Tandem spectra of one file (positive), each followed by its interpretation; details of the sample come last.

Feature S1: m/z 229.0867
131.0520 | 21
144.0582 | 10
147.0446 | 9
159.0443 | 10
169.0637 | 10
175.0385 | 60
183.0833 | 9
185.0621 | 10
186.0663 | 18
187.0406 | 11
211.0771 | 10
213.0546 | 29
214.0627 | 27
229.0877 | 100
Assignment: Ion formula probably C14H13O3+. This spectrum alone may not be enough to confirm it. It comes off at 2.5 min.

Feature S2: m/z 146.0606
75.0252 | 3
91.0554 | 12 <C7H7+ loss of C2HNO>
101.0407 | 8
117.0595 | 5
118.0674 | 5
122.0188 | 4
128.0502 | 100 <C9H6N+ loss of H2O>
129.0484 | 18
146.0612 | 16 <precursor>
Assignment: Ion formula probably C9H8NO+. This scan alone may not settle the call. It comes off at 2.5 min.

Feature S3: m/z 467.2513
169.0991 | 5 <C8H13N2O2+>
171.0783 | 5 <C7H11N2O3+>
191.1185 | 6 <C11H15N2O+>
213.1009 | 4 <C10H15NO4+•>
252.1701 | 6
296.1637 | 5
318.2181 | 9 <C18H28N3O2+>
320.2303 | 5
362.2082 | 24 <C19H28N3O4+>
363.2107 | 5
380.2133 | 5
423.2602 | 8 <C21H35N4O5+ loss of CO2>
425.2415 | 17 <C20H33N4O6+ loss of C2H2O>
467.2494 | 100 <precursor>
Assignment: C22H35N4O7+; most likely C22H34N4O7 as [M+H]+. No structure assigned. This scan alone may not settle the call. It comes off at 2.6 min.
Chance of each structure for C22H34N4O7 [M+H]+: CC(=O)NC(CCCCN=c1ccn(CCCCC(NC(C)=O)C(=O)O)c(C)c1O)C(=O)O 22%; none of these 78%

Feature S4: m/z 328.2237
70.0664 | 32 <C4H8N+>
86.0976 | 12 <C5H12N+>
110.0732 | 9
169.1379 | 10
203.0330 | 12
215.1389 | 100 <C10H19N2O3+>
216.1444 | 8
239.0708 | 20
241.0488 | 12
253.0859 | 9
255.0654 | 13
271.0959 | 17
285.1098 | 16
297.1133 | 22
Assignment: Tentatively Ile-Pro-Val, CCC(C)C(N)C(=O)N1CCCC1C(=O)NC(C(=O)O)C(C)C or a related isomer (C16H29N3O4, [M+H]+). It comes off at 2.7 min.
Chance of each structure for C16H29N3O4 [M+H]+: Ile-Pro-Val, CCC(C)C(N)C(=O)N1CCCC1C(=O)NC(C(=O)O)C(C)C 40%; Leu-Pro-Val, CC(C)CC(N)C(=O)N1CCCC1C(=O)NC(C(=O)O)C(C)C 13%; none of these 47%

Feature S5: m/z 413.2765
70.0664 | 11 <C4H8N+>
86.0979 | 12 <C5H12N+>
187.1086 | 100 <C8H15N2O3+>
188.1116 | 6
199.1811 | 13 <C11H23N2O+>
215.1351 | 3
Assignment: Tentatively CCC(C)C(NC(=O)C(N)CC(C)C)C(=O)N1CCCC1C(=O)NC(C)C(=O)O or a related isomer (C20H36N4O5, [M+H]+). Likely class: Polypeptides. It comes off at 2.7 min.
Chance of each structure for C20H36N4O5 [M+H]+: CCC(C)C(NC(=O)C(N)CC(C)C)C(=O)N1CCCC1C(=O)NC(C)C(=O)O 18%; CCC(C)C(N)C(=O)NC(C(=O)N1CCCC1C(=O)NC(C)C(=O)O)C(C)CC (in silico) 6%; none of these 76%

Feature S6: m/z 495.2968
100.0767 | 5 <C5H10NO+>
112.1131 | 8 <C7H14N+>
129.1405 | 5
155.1187 | 12 <C8H15N2O+>
225.0920 | 8 <C15H13O2+>
253.0882 | 4 <C16H13O3+>
350.1766 | 6 <C22H24NO3+>
421.2138 | 14 <C25H29N2O4+ loss of C3H10N2>
452.2556 | 10 <C26H34N3O4+ loss of C2H5N>
466.2705 | 30 <C27H36N3O4+ loss of CH3N>
467.2744 | 10
478.2708 | 13 <C28H36N3O4+ loss of NH3>
479.2751 | 4
495.2968 | 100 <precursor>
Assignment: C28H39N4O4+; most likely C28H38N4O4 as [M+H]+. No structure assigned. Likely class: Macrolactams. It comes off at 2.8 min.
Chance of each structure for C28H38N4O4 [M+H]+: O=C1CC2NCCCNCCCCN(CCCN1)C(=O)CCc1ccc(O)c(c1)Oc1ccc2cc1 (in silico) 17%; none of these 83%

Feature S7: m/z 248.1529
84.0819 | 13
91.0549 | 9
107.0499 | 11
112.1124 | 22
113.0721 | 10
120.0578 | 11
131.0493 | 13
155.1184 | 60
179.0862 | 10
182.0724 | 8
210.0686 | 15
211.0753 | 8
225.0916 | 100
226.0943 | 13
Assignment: Low-mass fragments fit 113.0721 C5H9N2O+, 112.1124 C7H14N+, 84.0819 C5H10N+. It comes off at 2.8 min.

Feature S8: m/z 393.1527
86.0988 | 16
120.0819 | 29 <C8H10N+>
127.0845 | 16
148.0639 | 17 <C8H8N2O+•>
175.0920 | 18
216.0882 | 100
217.0958 | 35
218.1156 | 41 <C8H16N3O4+>
230.0874 | 26
240.0893 | 62
241.0975 | 26 <C14H13N2O2+>
258.0980 | 19 <C11H16NO6+>
300.1085 | 55 <C11H16N4O6+•>
331.1342 | 19
Assignment: C16H21N6O6+; most likely C16H20N6O6 as [M+H]+. No structure assigned. This scan alone may not settle the call. It comes off at 2.8 min.
Chance of each structure for C16H20N6O6 [M+H]+: COC(=O)NC(C(=O)OC)C(O)Cc1c(C)nc2n(C)c3nc[nH]c3c(=O)n12 39%; none of these 61%

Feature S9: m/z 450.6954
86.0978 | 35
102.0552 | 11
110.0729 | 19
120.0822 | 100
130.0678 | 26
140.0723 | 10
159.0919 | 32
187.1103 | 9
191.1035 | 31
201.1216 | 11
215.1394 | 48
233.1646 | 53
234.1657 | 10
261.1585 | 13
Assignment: Low-mass fragments fit 159.0919 C10H11N2+, 140.0723 C7H10NO2+, 120.0822 C8H10N+, 102.0552 C4H8NO2+, 86.0978 C5H12N+. It comes off at 2.9 min.

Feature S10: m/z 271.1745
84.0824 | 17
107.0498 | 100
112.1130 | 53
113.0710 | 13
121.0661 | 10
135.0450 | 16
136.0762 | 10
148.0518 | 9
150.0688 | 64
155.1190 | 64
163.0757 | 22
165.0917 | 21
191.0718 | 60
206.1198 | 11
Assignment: Low-mass fragments fit 112.1130 C7H14N+. It comes off at 2.9 min.

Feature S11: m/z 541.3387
112.1122 | 10 <C7H14N+>
129.1387 | 14 <C7H17N2+>
151.0768 | 6 <C9H11O2+>
191.0713 | 78 <C11H11O3+>
192.0744 | 9
213.1248 | 8 <C10H17N2O3+>
248.1289 | 16 <C14H18NO3+>
277.1932 | 5 <C16H25N2O2+>
310.1757 | 8
319.2028 | 8 <C18H27N2O3+>
351.2755 | 7
362.2437 | 9 <C20H32N3O3+>
377.2542 | 24
541.3383 | 100 <precursor>
Assignment: C30H45N4O5+; most likely C30H44N4O5 as [M+H]+. No structure assigned. It comes off at 2.9 min.

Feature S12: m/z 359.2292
86.0977 | 60 <C5H12N+>
87.1006 | 8
98.0245 | 8 <C4H4NO2+>
113.1083 | 8 <C6H13N2+>
124.0389 | 7
130.0662 | 7 <C9H8N+>
132.1030 | 18 <C6H14NO2+>
138.0922 | 12 <C8H12NO+>
141.1029 | 60 <C7H13N2O+>
155.1183 | 82 <C8H15N2O+>
166.0887 | 17
183.1142 | 45 <C9H15N2O2+>
200.1397 | 100 <C9H18N3O2+>
201.1410 | 8
Assignment: C16H31N4O5+; most likely C16H30N4O5 as [M+H]+. No structure assigned. Likely class: Polypeptides. It comes off at 2.9 min.
Chance of each structure for C16H30N4O5 [M+H]+: Asn-Leu-Leu, CC(C)CC(NC(=O)C(CC(C)C)NC(=O)C(N)CC(N)=O)C(=O)O 30%; none of these 70%

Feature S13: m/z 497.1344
76.0224 | 14 <C2H6NS+>
130.0504 | 100 <C5H8NO3+>
148.0399 | 62 <C8H6NO2+>
155.1195 | 12 <C8H15N2O+>
162.0255 | 21 <C8H6N2S+•>
172.0614 | 39 <C7H10NO4+>
179.0486 | 18
189.0343 | 12
229.0662 | 12
247.0753 | 30
275.0722 | 36
466.2728 | 20
494.2850 | 23
495.2967 | 58
Assignment: Ion formula probably C20H25N4O9S+. It comes off at 2.9 min.
Chance of each structure for C20H24N4O9S [M+H]+: CC(=O)NC(CCC(=O)NC(CSC(=O)c1ccccc1NC=O)C(=O)NCC(=O)O)C(=O)O (in silico) 15%; none of these 85%

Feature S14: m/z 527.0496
271.0612 | 100 <C15H11O5+>
272.0655 | 16
351.0177 | 33 <C15H11O8S+>
352.0196 | 7
Assignment: Tentatively O=C(O)C1OC(Oc2cc(O)c3c(=O)cc(-c4ccc(OS(=O)(=O)O)cc4)oc3c2)C(O)C(O)C1O or a related isomer (C21H18O14S, [M+H]+). It comes off at 2.9 min.
Chance of each structure for C21H18O14S [M+H]+: O=C(O)C1OC(Oc2cc(O)c3c(=O)cc(-c4ccc(OS(=O)(=O)O)cc4)oc3c2)C(O)C(O)C1O 35%; O=C(O)C1OC(Oc2cc(O)c3c(=O)c(-c4ccc(OS(=O)(=O)O)cc4)coc3c2)C(O)C(O)C1O 9%; O=C(O)C1OC(Oc2ccc(-c3coc4cc(OS(=O)(=O)O)cc(O)c4c3=O)cc2)C(O)C(O)C1O 5%; none of these 51%

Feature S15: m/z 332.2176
70.0662 | 7 <C4H8N+>
86.0985 | 37
87.0568 | 6 <C3H7N2O+>
110.0731 | 7
120.0812 | 9 <C8H10N+>
128.1077 | 10 <C7H14NO+>
147.0448 | 4
157.0801 | 5
162.0901 | 4
173.1292 | 100 <C8H17N2O2+>
174.1315 | 7
255.0672 | 11
257.0896 | 5
269.1079 | 4
Assignment: Tentatively Ser-Ile-Leu, CCC(C)C(NC(=O)C(N)CO)C(=O)NC(CC(C)C)C(=O)O or a related isomer (C15H29N3O5, [M+H]+). Likely class: Carboxylic acids and derivatives. It comes off at 3.0 min.
Chance of each structure for C15H29N3O5 [M+H]+: Ser-Ile-Ile, CCC(C)C(NC(=O)C(NC(=O)C(N)CO)C(C)CC)C(=O)O 16%; Ser-Ile-Leu, CCC(C)C(NC(=O)C(N)CO)C(=O)NC(CC(C)C)C(=O)O 10%; Ser-Leu-Leu, CC(C)CC(NC(=O)C(CC(C)C)NC(=O)C(N)CO)C(=O)O 4%; Ser-Leu-Ile, CCC(C)C(NC(=O)C(CC(C)C)NC(=O)C(N)CO)C(=O)O 4%; none of these 66%

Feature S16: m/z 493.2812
112.1130 | 5 <C7H14N+>
119.0507 | 11 <C8H7O+>
120.0576 | 7 <C8H8O+•>
155.1193 | 28 <C8H15N2O+>
214.1924 | 13 <C11H24N3O+>
229.2046 | 16 <C11H25N4O+>
251.0708 | 23 <C16H11O3+>
265.0866 | 62 <C17H13O3+>
266.0896 | 11
322.1426 | 7 <C18H18N4O2+•>
450.2387 | 7 <C26H32N3O4+ loss of C2H5N>
464.2544 | 12 <C27H34N3O4+ loss of CH3N>
476.2584 | 6 <C28H34N3O4+ loss of NH3>
493.2810 | 100 <precursor>
Assignment: Tentatively O=C1C2c3cc(ccc3OC2c2ccc(O)cc2)C2CC(O)=NCCCN1CCCCNCCCN2 or a related isomer (C28H36N4O4, [M+H]+). It comes off at 3.0 min.
Chance of each structure for C28H36N4O4 [M+H]+: O=C1C2c3cc(ccc3OC2c2ccc(O)cc2)C2CC(O)=NCCCN1CCCCNCCCN2 35%; O=C1CC2NCCCNCCCCN(CCCN1)C(=O)C=Cc1ccc(O)c(c1)Oc1ccc2cc1 12%; O=C1CC2NCCCNCCCCN(CCCN1)C(=O)C1c3c(cccc32)OC1c1ccc(O)cc1 11%; O=C1CC2NCCCCNCCCN(CCCN1)C(=O)C1c3cc2ccc3OC1c1ccc(O)cc1 6%; none of these 36%

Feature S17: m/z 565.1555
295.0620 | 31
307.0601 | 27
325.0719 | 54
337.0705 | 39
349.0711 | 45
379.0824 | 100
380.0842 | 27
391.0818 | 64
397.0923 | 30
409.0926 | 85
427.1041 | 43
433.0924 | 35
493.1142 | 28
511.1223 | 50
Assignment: The ion is C26H29O14+. It comes off at 3.0 min.

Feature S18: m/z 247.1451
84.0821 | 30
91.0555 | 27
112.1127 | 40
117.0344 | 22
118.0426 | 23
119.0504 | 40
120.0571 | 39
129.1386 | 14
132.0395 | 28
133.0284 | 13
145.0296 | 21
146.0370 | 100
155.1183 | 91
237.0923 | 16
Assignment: Formula candidates: C14H19N2O2+ (76% of fragment height). If C14H19N2O2+: peaks explained: 155.1183 C8H15N2O+, 145.0296 C9H5O2+, 133.0284 C8H5O2+, 119.0504 C8H7O+, 117.0344 C8H5O+, 112.1127 C7H14N+, 91.0555 C7H7+, 84.0821 C5H10N+. It comes off at 3.0 min.

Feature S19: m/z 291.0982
130.0654 | 52 <C9H8N+>
132.0817 | 26 <C9H10N+>
142.0655 | 11 <C10H8N+>
146.0610 | 27 <C9H8NO+>
157.0765 | 9 <C10H9N2+>
159.0921 | 100 <C10H11N2+>
160.0951 | 12
170.0610 | 44 <C11H8NO+>
184.0759 | 10 <C12H10NO+>
185.0721 | 58 <C11H9N2O+>
188.0712 | 29 <C11H10NO2+>
200.0729 | 11 <C12H10NO2+ loss of C2H5NO3>
227.0849 | 25
245.0938 | 14 <C13H13N2O3+ loss of CH2O2>
Assignment: Tentatively Malonyltryptophan, O=C(O)CC(=O)NC(Cc1c[nH]c2ccccc12)C(=O)O (C14H14N2O5, [M+H]+). Likely class: Carboxylic acids and derivatives. It comes off at 3.1 min.
Chance of each structure for C14H14N2O5 [M+H]+: Malonyltryptophan, O=C(O)CC(=O)NC(Cc1c[nH]c2ccccc12)C(=O)O 66%; none of these 34%

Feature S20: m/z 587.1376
199.1837 | 6
449.0859 | 14 <C22H18NaO9+>
467.0943 | 13
479.0964 | 19 <C23H20NaO10+>
497.1048 | 21
498.1009 | 7
509.1041 | 10
527.1124 | 12
533.1075 | 10
551.1172 | 29
552.1208 | 8
569.1265 | 100 <C26H26NaO13+ loss of H2O>
570.1279 | 29
587.1382 | 81 <precursor>
Assignment: [M+Na]+ of C26H28O14; probably Schaftoside, O=c1cc(-c2ccc(O)cc2)oc2c(C3OCC(O)C(O)C3O)c(O)c(C3OC(CO)C(O)C(O)C3O)c(O)c12 or a near isomer. This scan alone may not settle the call. It comes off at 3.1 min.
Chance of each structure for C26H28O14 [M+Na]+: Schaftoside, O=c1cc(-c2ccc(O)cc2)oc2c(C3OCC(O)C(O)C3O)c(O)c(C3OC(CO)C(O)C(O)C3O)c(O)c12 43%; Isoschaftoside, O=c1cc(-c2ccc(O)cc2)oc2c(C3OC(CO)C(O)C(O)C3O)c(O)c(C3OCC(O)C(O)C3O)c(O)c12 13%; Apigenin 6-C-glucoside 8-C-arabinoside, O=c1cc(-c2ccc(O)cc2)oc2c(C3OC(CO)C(O)C3O)c(O)c(C3OC(CO)C(O)C(O)C3O)c(O)c12 7%; COc1ccc(-c2cc(=O)c3c(O)c(C4OCC(O)C(O)C4O)c(O)c(C4OCC(O)C(O)C4O)c3o2)cc1O 4%; O=c1cc(-c2ccc(O)cc2)oc2c(C3OC(CO)C(O)C(O)C3O)c(O)c(C3OC(CO)C(O)C3O)c(O)c12 4%; none of these 29%

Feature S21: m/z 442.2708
72.0820 | 4 <C4H10N+>
107.0501 | 12 <C7H7O+>
149.0608 | 6 <C9H9O2+>
205.1344 | 18 <C12H17N2O+>
206.1186 | 100 <C12H16NO2+>
207.1218 | 15
220.1344 | 7 <C13H18NO2+>
223.1451 | 4
276.2080 | 9 <C16H26N3O+>
277.1928 | 13 <C16H25N2O2+>
294.2183 | 8 <C16H28N3O2+>
425.2449 | 7 <C25H33N2O4+ loss of NH3>
442.2703 | 23 <precursor>
Assignment: C25H36N3O4+; most likely C25H35N3O4 as [M+H]+. No structure assigned. Likely class: Phenols. It comes off at 3.1 min.
Chance of each structure for C25H35N3O4 [M+H]+: NCCCCN(CCCNC(=O)CCc1ccc(O)cc1)C(=O)CCc1ccc(O)cc1 (in silico) 11%; O=C(CCc1ccc(O)cc1)NCCCCNCCCNC(=O)CCc1ccc(O)cc1 (in silico) 5%; none of these 84%

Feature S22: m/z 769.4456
171.1132 | 9 <C8H15N2O2+>
183.1499 | 9 <C10H19N2O+>
203.1039 | 100
204.1070 | 8
211.1449 | 12 <C11H19N2O2+>
240.1358 | 18 <C11H18N3O3+>
258.1454 | 14 <C11H20N3O4+>
339.2047 | 16
357.2132 | 8
413.2411 | 50
414.2444 | 11
549.3379 | 8
567.3493 | 9
769.4445 | 19 <precursor>
Assignment: Ion formula probably C35H61N8O11+. It comes off at 3.2 min.

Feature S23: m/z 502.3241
86.0975 | 5 <C5H12N+>
120.0822 | 4
137.0613 | 18 <C8H9O2+>
179.0706 | 4
215.1425 | 4
235.1456 | 20 <C13H19N2O2+>
236.1291 | 100 <C13H18NO3+>
237.1317 | 16
250.1453 | 12 <C14H20NO3+>
253.1588 | 6
306.2179 | 11 <C17H28N3O2+>
307.2025 | 20 <C17H27N2O3+>
324.2303 | 14 <C17H30N3O3+>
485.2620 | 9
Assignment: Ion formula probably C23H44N5O7+. This scan alone may not settle the call. It comes off at 3.2 min.

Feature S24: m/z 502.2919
72.0815 | 7 <C4H10N+>
112.1139 | 4
137.0599 | 21 <C8H9O2+>
179.0716 | 6 <C10H11O3+>
235.1443 | 18 <C13H19N2O2+>
236.1292 | 100 <C13H18NO3+>
237.1334 | 18
250.1462 | 7 <C14H20NO3+>
253.1553 | 6 <C13H21N2O3+>
306.2189 | 11 <C17H28N3O2+>
307.2039 | 16 <C17H27N2O3+>
324.2300 | 9 <C17H30N3O3+>
485.2644 | 10 <C27H37N2O6+ loss of NH3>
502.2914 | 33 <precursor>
Assignment: Ion formula probably C27H40N3O6+. It comes off at 3.2 min.
Chance of each structure for C27H39N3O6 [M+H]+: COc1cc(CCC(=O)NCCCN(CCCCN)C(=O)CCc2ccc(O)c(OC)c2)ccc1O (in silico) 9%; COc1cc(CCC(=O)NCCCCNCCCNC(=O)CCc2ccc(O)c(OC)c2)ccc1O (in silico) 4%; none of these 87%

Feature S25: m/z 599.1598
167.0711 | 25 <C9H11O3+>
181.0505 | 100 <C9H9O4+>
182.0536 | 12
199.1812 | 3
209.0819 | 16 <C11H13O4+>
Assignment: Ion formula probably C26H31O16+. It comes off at 3.3 min.

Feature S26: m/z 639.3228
116.0709 | 40 <C5H10NO2+>
218.1030 | 27 <C9H16NO5+>
236.1140 | 23 <C9H18NO6+>
263.1398 | 100 <C14H19N2O3+>
264.1439 | 26
265.1546 | 46 <C14H21N2O3+>
279.1345 | 27 <C14H19N2O4+>
293.1528 | 28 <C15H21N2O4+>
295.1669 | 75 <C15H23N2O4+>
313.1776 | 55 <C15H25N2O5+>
323.1627 | 53 <C16H23N2O5+>
331.1866 | 51 <C15H27N2O6+>
341.1711 | 37 <C16H25N2O6+>
470.2254 | 25
Assignment: Ion formula probably C30H47N4O11+. It comes off at 3.3 min.
Chance of each structure for C30H46N4O11 [M+H]+: CC(C)CC(NC(=O)C(NCC(=O)C(O)C(O)C(O)CO)C(C)O)C(=O)NC(Cc1ccccc1)C(=O)N1CCCC1C(=O)O (in silico) 14%; none of these 86%

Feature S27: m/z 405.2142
85.0420 | 15
115.0510 | 60 <C4H7N2O2+>
120.0817 | 30 <C8H10N+>
130.0659 | 17 <C9H8N+>
132.0817 | 100 <C9H10N+>
158.0843 | 27 <C10H10N2+•>
159.0922 | 86 <C10H11N2+>
170.0609 | 17 <C11H8NO+>
183.0925 | 18 <C12H11N2+>
187.0868 | 82 <C11H11N2O+>
188.0911 | 17
201.1025 | 19 <C12H13N2O+>
246.1242 | 85 <C13H16N3O2+>
247.1288 | 19
Assignment: Tentatively CCC(C)C(NC(=O)C(Cc1c[nH]c2ccccc12)NC(=O)C(N)CO)C(=O)O or a related isomer (C20H28N4O5, [M+H]+). Likely class: Carboxylic acids and derivatives. It comes off at 3.4 min.
Chance of each structure for C20H28N4O5 [M+H]+: CCC(C)C(NC(=O)C(Cc1c[nH]c2ccccc12)NC(=O)C(N)CO)C(=O)O 18%; CC(C)CC(NC(=O)C(Cc1c[nH]c2ccccc12)NC(=O)C(N)CO)C(=O)O 10%; none of these 72%

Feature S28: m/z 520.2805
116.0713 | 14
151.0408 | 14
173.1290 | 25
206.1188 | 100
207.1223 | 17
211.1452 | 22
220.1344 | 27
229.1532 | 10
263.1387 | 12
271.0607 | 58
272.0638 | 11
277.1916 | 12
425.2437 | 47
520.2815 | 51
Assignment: Low-mass fragments fit 116.0713 C5H10NO2+. It comes off at 3.4 min.

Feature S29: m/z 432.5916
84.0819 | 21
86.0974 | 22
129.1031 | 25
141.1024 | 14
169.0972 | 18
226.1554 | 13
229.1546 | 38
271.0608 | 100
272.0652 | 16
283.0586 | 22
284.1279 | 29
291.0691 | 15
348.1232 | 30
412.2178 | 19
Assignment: Low-mass fragments fit 86.0974 C5H12N+, 84.0819 C5H10N+. It comes off at 3.4 min.

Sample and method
Species: Mus musculus
MS platform: maXis
Study design: Fecal metabolomics of mice in a study of how CRTAM modulation affects the balance between gut microbiota and the mucosal immune system, at baseline and during enteric Salmonella infection. Fecal samples were collected from individual mice at several days around infection, alongside extraction blanks.
This injection: treatment: Salmonella infection; sex: male; extract: 50% methanol; material: feces; health: unhealthy (Salmonella infected); method: C18 reverse phase, positive ESI, Bruker maXis Impact; time: day 11
Dataset: SEED - Mouse Fecal Samples
Repository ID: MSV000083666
